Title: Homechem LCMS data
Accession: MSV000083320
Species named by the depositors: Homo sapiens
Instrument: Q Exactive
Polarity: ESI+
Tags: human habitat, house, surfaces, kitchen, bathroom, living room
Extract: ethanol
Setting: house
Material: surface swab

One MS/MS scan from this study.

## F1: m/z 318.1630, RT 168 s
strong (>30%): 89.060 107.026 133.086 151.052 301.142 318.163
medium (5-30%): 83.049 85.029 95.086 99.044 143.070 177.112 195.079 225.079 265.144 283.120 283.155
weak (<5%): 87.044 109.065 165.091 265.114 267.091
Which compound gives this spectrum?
Fragments with one fitting formula: 133.086 C6H13O3+, 99.044 C5H7O2+, 95.086 C7H11+, 89.060 C4H9O2+, 85.029 C4H5O2+, 83.049 C5H7O+. Often a marker: 133.086 (polyethylene glycol unit), 89.060 (polyethylene glycol unit); isomers are possible.
